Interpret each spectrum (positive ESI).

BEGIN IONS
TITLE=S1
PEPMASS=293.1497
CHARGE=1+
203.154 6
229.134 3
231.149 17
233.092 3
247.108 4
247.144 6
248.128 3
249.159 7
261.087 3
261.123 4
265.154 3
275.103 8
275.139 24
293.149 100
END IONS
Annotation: Likely formula C15H20N2O4 ([M+H]+, ion C15H21N2O4+). Estimated probability 0.82. Eluted at 2.5 min.
Annotated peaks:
203.154 C13H19N2+ (C2H2O4 lost)
229.134 C14H17N2O+ (CH2O2 + H2O lost)
231.149 C14H19N2O+ (CH2O3 lost)
233.092 C12H13N2O3+ (C3H8O lost)
247.108 C13H15N2O3+ (C2H6O lost)
247.144 C14H19N2O2+ (CH2O2 lost)
248.128 C14H18NO3+ (CH3NO lost)
249.159 C14H21N2O2+ (CO2 lost)
261.123 C14H17N2O3+ (CH4O lost)
265.154 C14H21N2O3+ (CO lost)
275.139 C15H19N2O3+ (H2O lost)
293.149 C15H21N2O4+ (precursor)

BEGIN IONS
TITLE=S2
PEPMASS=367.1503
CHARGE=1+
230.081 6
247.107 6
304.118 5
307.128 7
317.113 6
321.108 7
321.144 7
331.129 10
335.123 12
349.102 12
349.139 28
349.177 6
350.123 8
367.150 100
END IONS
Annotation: Ion formula probably C17H23N2O7+. Estimated probability 0.72. Eluted at 2.6 min.
Annotated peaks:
230.081 C13H12NO3+
247.107 C13H15N2O3+
304.118 C16H18NO5+ (CH5NO2 lost)
307.128 C15H19N2O5+ (C2H4O2 lost)
317.113 C16H17N2O5+ (CH6O2 lost)
321.108 C15H17N2O6+ (C2H6O lost)
321.144 C16H21N2O5+ (CH2O2 lost)
331.129 C17H19N2O5+ (2 H2O lost)
335.123 C16H19N2O6+ (CH4O lost)
349.139 C17H21N2O6+ (H2O lost)
350.123 C17H20NO7+ (NH3 lost)
367.150 C17H23N2O7+ (precursor)

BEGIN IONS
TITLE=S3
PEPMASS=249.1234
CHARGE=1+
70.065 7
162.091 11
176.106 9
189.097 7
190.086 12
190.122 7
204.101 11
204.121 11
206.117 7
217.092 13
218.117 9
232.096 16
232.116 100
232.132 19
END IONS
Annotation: Ion formula probably C13H17N2O3+. Much of the strong signal is not assigned to this ion. Eluted at 2.6 min.

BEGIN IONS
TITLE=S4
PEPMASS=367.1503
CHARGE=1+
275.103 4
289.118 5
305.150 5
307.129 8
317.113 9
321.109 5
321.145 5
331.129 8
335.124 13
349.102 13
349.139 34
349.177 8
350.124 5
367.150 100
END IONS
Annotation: Likely formula C17H22N2O7 ([M+H]+, ion C17H23N2O7+). Estimated probability 0.78. Eluted at 2.7 min.
Annotated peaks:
275.103 C14H15N2O4+ (C3H8O3 lost)
289.118 C15H17N2O4+ (C2H6O3 lost)
305.150 C16H21N2O4+ (CH2O3 lost)
307.129 C15H19N2O5+ (C2H4O2 lost)
317.113 C16H17N2O5+ (CH6O2 lost)
321.145 C16H21N2O5+ (CH2O2 lost)
331.129 C17H19N2O5+ (2 H2O lost)
335.124 C16H19N2O6+ (CH4O lost)
349.139 C17H21N2O6+ (H2O lost)
350.124 C17H20NO7+ (NH3 lost)
367.150 C17H23N2O7+ (precursor)

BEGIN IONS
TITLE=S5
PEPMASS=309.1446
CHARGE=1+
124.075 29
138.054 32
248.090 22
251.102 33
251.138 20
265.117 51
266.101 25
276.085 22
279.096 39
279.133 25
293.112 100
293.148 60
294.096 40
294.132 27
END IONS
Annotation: Ion formula probably C15H21N2O5+. This scan alone may not settle the call. Estimated probability 0.87. Eluted at 2.7 min.
Annotated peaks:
124.075 C7H10NO+
138.054 C7H8NO2+
248.090 C13H14NO4+ (C2H7NO lost)
251.102 C12H15N2O4+ (C3H6O lost)
251.138 C13H19N2O3+ (C2H2O2 lost)
265.117 C13H17N2O4+ (C2H4O lost)
266.101 C13H16NO5+ (C2H5N lost)
279.096 C13H15N2O5+ (C2H6 lost)
279.133 C14H19N2O4+ (CH2O lost)
293.112 C14H17N2O5+ (CH4 lost)

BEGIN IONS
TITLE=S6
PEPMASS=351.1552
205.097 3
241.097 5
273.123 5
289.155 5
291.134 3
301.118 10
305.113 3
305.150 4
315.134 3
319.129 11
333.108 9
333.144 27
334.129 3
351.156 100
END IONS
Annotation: Ion formula probably C17H23N2O6+. Estimated probability 0.75. Eluted at 2.7 min.
Annotated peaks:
205.097 C11H13N2O2+
241.097 C14H13N2O2+
273.123 C15H17N2O3+ (C2H6O3 lost)
289.155 C16H21N2O3+ (CH2O3 lost)
291.134 C15H19N2O4+ (C2H4O2 lost)
301.118 C16H17N2O4+ (CH6O2 lost)
305.113 C15H17N2O5+ (C2H6O lost)
315.134 C17H19N2O4+ (2 H2O lost)
319.129 C16H19N2O5+ (CH4O lost)
333.144 C17H21N2O5+ (H2O lost)
334.129 C17H20NO6+ (NH3 lost)
351.156 C17H23N2O6+ (precursor)

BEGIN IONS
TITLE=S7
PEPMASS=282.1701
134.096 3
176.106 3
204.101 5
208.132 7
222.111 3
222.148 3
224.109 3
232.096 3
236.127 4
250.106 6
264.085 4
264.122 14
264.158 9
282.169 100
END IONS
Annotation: Likely formula C15H23NO4 ([M+H]+, ion C15H24NO4+). Estimated probability 0.85. Eluted at 2.7 min.
Annotated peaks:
134.096 C9H12N+
176.106 C11H14NO+
204.101 C12H14NO2+ (C3H10O2 lost)
208.132 C12H18NO2+ (C3H6O2 lost)
222.111 C12H16NO3+ (C3H8O lost)
222.148 C13H20NO2+ (C2H4O2 lost)
236.127 C13H18NO3+ (C2H6O lost)
264.158 C15H22NO3+ (H2O lost)
282.169 C15H24NO4+ (precursor)

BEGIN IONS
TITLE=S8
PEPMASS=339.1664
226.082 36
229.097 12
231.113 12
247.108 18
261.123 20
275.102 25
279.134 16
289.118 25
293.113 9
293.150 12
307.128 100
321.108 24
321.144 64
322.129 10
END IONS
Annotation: Ion formula probably C15H23N4O5+. This spectrum alone may not be enough to confirm it. Eluted at 2.7 min.

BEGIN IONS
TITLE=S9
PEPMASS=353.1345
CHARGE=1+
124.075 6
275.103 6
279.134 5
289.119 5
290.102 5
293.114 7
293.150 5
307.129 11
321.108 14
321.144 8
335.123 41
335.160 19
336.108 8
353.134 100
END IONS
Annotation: Ion formula probably C16H21N2O7+. Estimated probability 0.81. Eluted at 2.8 min.
Annotated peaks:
124.075 C7H10NO+
275.103 C14H15N2O4+ (C2H6O3 lost)
290.102 C15H16NO5+ (CH5NO2 lost)
307.129 C15H19N2O5+ (CH2O2 lost)
321.108 C15H17N2O6+ (CH4O lost)
335.123 C16H19N2O6+ (H2O lost)
336.108 C16H18NO7+ (NH3 lost)
353.134 C16H21N2O7+ (precursor)

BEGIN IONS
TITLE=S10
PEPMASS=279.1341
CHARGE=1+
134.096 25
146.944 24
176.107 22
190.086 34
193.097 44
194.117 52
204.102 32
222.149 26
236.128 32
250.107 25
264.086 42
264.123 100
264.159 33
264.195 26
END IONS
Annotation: Ion formula probably C14H19N2O4+. May be an in-source fragment. Estimated probability 0.86. Eluted at 2.8 min.
Annotated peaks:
134.096 C9H12N+
176.107 C11H14NO+
190.086 C11H12NO2+ (C3H7NO2 lost)
193.097 C10H13N2O2+ (C4H6O2 lost)
194.117 C11H16NO2+ (C3H3NO2 lost)
204.102 C12H14NO2+ (C2H5NO2 lost)
236.128 C13H18NO3+ (HNCO lost)
250.107 C13H16NO4+ (CH3N lost)

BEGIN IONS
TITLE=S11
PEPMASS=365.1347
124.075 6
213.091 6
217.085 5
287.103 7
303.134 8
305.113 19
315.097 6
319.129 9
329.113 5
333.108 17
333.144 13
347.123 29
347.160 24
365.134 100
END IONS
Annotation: Ion formula probably C17H21N2O7+. Estimated probability 0.76. Eluted at 2.9 min.
Annotated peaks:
124.075 C7H10NO+
213.091 C14H13O2+
217.085 C13H13O3+
287.103 C15H15N2O4+ (C2H6O3 lost)
303.134 C16H19N2O4+ (CH2O3 lost)
305.113 C15H17N2O5+ (C2H4O2 lost)
315.097 C16H15N2O5+ (CH6O2 lost)
319.129 C16H19N2O5+ (CH2O2 lost)
329.113 C17H17N2O5+ (2 H2O lost)
333.108 C16H17N2O6+ (CH4O lost)
347.123 C17H19N2O6+ (H2O lost)
365.134 C17H21N2O7+ (precursor)

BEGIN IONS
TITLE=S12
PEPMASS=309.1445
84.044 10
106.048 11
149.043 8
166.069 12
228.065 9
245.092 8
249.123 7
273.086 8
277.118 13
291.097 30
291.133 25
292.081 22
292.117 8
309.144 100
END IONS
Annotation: Ion formula probably C15H21N2O5+. Estimated probability 0.67. Eluted at 2.9 min.
Annotated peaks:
84.044 C4H6NO+
228.065 C13H10NO3+ (C2H11NO2 lost)
245.092 C13H13N2O3+ (C2H8O2 lost)
249.123 C13H17N2O3+ (C2H4O2 lost)
277.118 C14H17N2O4+ (CH4O lost)
291.133 C15H19N2O4+ (H2O lost)
292.117 C15H18NO5+ (NH3 lost)
309.144 C15H21N2O5+ (precursor)

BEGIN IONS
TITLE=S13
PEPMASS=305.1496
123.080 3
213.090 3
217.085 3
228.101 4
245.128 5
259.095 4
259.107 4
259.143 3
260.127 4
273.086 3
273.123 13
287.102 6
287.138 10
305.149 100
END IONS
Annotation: Likely formula C16H20N2O4 ([M+H]+, ion C16H21N2O4+). Estimated probability 0.84. Eluted at 2.9 min.
Annotated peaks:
123.080 C8H11O+
213.090 C14H13O2+ (C2H8N2O2 lost)
217.085 C13H13O3+ (C3H8N2O lost)
228.101 C14H14NO2+ (C2H7NO2 lost)
245.128 C14H17N2O2+ (C2H4O2 lost)
259.095 C15H15O4+ (CH6N2 lost)
259.107 C14H15N2O3+ (C2H6O lost)
259.143 C15H19N2O2+ (CH2O2 lost)
260.127 C15H18NO3+ (CH3NO lost)
273.123 C15H17N2O3+ (CH4O lost)
287.138 C16H19N2O3+ (H2O lost)
305.149 C16H21N2O4+ (precursor)
Possible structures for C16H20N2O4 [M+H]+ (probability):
0.27 Tomaymycin, CC=C1CC2C(OC)Nc3cc(O)c(OC)cc3C(=O)N2C1
0.73 none of these

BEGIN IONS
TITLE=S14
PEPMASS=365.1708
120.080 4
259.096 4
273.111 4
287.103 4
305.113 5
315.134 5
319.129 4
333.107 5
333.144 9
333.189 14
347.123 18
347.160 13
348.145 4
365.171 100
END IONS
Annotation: Composition C18H25N2O6+; not identified further. This scan alone may not settle the call. Estimated probability 0.90. Eluted at 3.0 min.
Annotated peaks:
120.080 C8H10N+
259.096 C15H15O4+
273.111 C16H17O4+ (C2H8N2O2 lost)
305.113 C15H17N2O5+ (C3H8O lost)
315.134 C17H19N2O4+ (CH6O2 lost)
319.129 C16H19N2O5+ (C2H6O lost)
333.144 C17H21N2O5+ (CH4O lost)
347.160 C18H23N2O5+ (H2O lost)
365.171 C18H25N2O6+ (precursor)

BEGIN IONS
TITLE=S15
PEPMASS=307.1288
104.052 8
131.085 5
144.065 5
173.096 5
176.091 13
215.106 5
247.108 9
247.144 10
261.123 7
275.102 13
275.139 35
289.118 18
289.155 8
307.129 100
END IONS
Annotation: Composition C15H19N2O5+; not identified further. May be an in-source fragment. Estimated probability 0.98. Eluted at 3.0 min.
Annotated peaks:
131.085 C10H11+
144.065 C6H10NO3+
173.096 C12H13O+
176.091 C7H14NO4+
215.106 C14H15O2+ (CH4N2O3 lost)
247.108 C13H15N2O3+ (C2H4O2 lost)
261.123 C14H17N2O3+ (CH2O2 lost)
275.102 C14H15N2O4+ (CH4O lost)
289.118 C15H17N2O4+ (H2O lost)
307.129 C15H19N2O5+ (precursor)

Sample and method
MS platform: Orbitrap Fusion Lumos
Study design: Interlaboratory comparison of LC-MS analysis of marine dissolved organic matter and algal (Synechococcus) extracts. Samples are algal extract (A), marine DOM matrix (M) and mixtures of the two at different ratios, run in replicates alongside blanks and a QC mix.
Run details: method: positive mode, MS2, Orbitrap Fusion Lumos; material: algal extract mixed with marine dissolved organic matter
Project: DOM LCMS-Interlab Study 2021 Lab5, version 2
